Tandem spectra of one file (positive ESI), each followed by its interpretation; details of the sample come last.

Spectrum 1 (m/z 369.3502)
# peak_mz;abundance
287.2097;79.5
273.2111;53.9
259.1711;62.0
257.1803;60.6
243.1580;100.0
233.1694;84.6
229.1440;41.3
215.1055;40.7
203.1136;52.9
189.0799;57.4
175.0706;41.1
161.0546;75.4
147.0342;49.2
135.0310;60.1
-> Ion formula C27H45+; adduct and structure open. This scan alone may not settle the call. Some main peaks are unassigned, so the spectrum may be mixed. tR 28.9 min.

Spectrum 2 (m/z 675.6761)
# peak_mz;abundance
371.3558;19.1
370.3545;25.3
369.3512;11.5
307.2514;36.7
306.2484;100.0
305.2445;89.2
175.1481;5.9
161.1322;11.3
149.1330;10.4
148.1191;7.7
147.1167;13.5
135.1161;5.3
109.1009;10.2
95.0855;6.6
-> Low-mass fragments fit 161.1322 C12H17+, 147.1167 C11H15+, 135.1161 C10H15+, 109.1009 C8H13+, 95.0855 C7H11+. Formula: undetermined. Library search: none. tR 28.9 min.

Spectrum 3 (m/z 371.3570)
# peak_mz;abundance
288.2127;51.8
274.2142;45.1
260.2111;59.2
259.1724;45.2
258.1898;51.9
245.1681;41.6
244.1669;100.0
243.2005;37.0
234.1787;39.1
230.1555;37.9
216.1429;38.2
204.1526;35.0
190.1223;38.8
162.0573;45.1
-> Tentative composition C27H45+. The selected precursor is its M+2 isotope peak. tR 28.9 min.

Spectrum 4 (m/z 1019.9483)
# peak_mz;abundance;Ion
1019.9501;100.0;C72H123O2+ (precursor)
743.6671;6.3;C52H87O2+
737.6956;13.0;C54H89+
697.6682;6.0;
689.6208;7.8;C48H81O2+
369.3517;34.6;C27H45+
175.1481;7.8;C13H19+
161.1325;13.0;C12H17+
149.1325;8.7;C11H17+
147.1168;10.8;C11H15+
135.1168;10.7;C10H15+
121.1012;6.6;C9H13+
109.1009;9.5;C8H13+
95.0853;12.3;C7H11+
-> Tentative composition C72H123O2+. Estimated probability 0.56. tR 29.0 min.
Candidates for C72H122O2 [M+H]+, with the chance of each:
  CC(C)CCCC(C)C1CCC2C3CC=C4CC(CCCCCCCCC=CCCCCCCCC(=O)OC5CCC6(C)C(=CCC7C6CCC6(C)C(C(C)CCCC(C)C)CCC76)C5)CCC4(C)C3CCC12C (40%)
  other (60%)

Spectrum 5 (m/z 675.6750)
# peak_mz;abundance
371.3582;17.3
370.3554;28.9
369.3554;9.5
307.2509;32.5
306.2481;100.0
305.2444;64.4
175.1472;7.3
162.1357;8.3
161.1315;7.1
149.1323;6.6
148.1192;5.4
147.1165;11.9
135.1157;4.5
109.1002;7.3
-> Low-mass fragments fit 149.1323 C11H17+, 147.1165 C11H15+. Formula: undetermined. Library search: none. tR 29.0 min.

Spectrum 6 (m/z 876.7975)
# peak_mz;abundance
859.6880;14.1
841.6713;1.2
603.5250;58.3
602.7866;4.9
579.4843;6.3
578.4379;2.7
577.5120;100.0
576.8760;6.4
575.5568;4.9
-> Tentative composition C55H106NO6+. tR 29.0 min.

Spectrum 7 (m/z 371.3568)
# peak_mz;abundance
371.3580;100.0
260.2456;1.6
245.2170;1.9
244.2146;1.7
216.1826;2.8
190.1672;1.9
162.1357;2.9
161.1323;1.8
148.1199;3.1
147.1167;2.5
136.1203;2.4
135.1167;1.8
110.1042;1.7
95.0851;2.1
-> Low-mass fragments fit 161.1323 C12H17+, 147.1167 C11H15+, 135.1167 C10H15+, 95.0851 C7H11+. Formula: undetermined. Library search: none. tR 29.1 min.

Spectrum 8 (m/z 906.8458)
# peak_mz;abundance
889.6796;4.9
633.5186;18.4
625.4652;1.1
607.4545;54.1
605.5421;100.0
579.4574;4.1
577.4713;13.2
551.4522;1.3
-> Tentative composition C57H112NO6+. tR 29.1 min.

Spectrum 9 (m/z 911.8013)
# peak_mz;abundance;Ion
911.8038;100.0;C57H108NaO6+ (precursor)
655.5646;2.7;C41H76NaO4+
633.5820;2.6;C41H77O4+
630.5525;1.7;
629.5484;6.9;
628.5357;4.0;
627.5322;15.6;C39H72NaO4+
608.5693;1.8;
607.5663;7.8;C39H75O4+
606.5535;3.5;
605.5510;15.4;C39H73O4+
599.5007;2.1;C37H68NaO4+
577.5187;2.2;C37H69O4+
265.2529;1.1;C18H33O+
-> Likely formula C57H108O6 ([M+Na]+, ion C57H108NaO6+). Class: Glycerolipids. Estimated probability 0.87. tR 29.1 min.

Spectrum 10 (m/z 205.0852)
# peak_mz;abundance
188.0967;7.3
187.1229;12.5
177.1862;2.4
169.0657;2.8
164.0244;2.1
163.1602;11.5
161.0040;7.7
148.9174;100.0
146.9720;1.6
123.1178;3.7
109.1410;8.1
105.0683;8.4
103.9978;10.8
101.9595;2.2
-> Ion formula C12H13O3+; adduct and structure open. This scan alone may not settle the call. Some main peaks are unassigned, so the spectrum may be mixed. tR 29.2 min.

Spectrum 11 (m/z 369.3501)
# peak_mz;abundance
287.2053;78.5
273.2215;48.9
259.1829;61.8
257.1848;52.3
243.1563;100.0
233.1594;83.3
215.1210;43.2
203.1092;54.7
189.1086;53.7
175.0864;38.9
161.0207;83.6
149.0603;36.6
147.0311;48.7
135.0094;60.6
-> Ion formula C27H45+; adduct and structure open. This scan alone may not settle the call. Some main peaks are unassigned, so the spectrum may be mixed. tR 29.2 min.

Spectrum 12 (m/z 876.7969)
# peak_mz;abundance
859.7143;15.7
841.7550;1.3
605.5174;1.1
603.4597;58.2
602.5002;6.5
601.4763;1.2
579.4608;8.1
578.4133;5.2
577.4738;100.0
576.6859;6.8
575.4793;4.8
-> Tentative composition C55H106NO6+. This scan alone may not settle the call. tR 29.2 min.

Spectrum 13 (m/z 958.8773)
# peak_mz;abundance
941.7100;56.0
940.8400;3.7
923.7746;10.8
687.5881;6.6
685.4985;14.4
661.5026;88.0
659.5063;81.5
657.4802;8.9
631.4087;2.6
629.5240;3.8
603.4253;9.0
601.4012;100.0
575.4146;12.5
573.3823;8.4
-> Tentative composition C61H116NO6+. Some main peaks are unassigned, so the spectrum may be mixed. tR 29.3 min.

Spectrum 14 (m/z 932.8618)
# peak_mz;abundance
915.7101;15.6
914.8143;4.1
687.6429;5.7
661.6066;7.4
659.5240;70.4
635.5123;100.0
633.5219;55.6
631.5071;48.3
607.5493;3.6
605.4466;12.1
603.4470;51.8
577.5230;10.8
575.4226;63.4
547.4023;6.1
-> Tentative composition C59H114NO6+. Some main peaks are unassigned, so the spectrum may be mixed. tR 29.3 min.

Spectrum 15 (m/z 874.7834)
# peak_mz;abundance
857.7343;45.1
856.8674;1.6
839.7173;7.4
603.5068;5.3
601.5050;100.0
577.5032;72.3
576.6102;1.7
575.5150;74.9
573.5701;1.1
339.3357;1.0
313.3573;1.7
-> Ion formula C55H104NO6+; adduct and structure open. tR 29.3 min.

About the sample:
Species: Homo sapiens
Instrument: LTQ Velos ETD
Material: blood plasma
Clinical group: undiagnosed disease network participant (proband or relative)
Method: LC-MS/MS lipidomics positive mode
Title: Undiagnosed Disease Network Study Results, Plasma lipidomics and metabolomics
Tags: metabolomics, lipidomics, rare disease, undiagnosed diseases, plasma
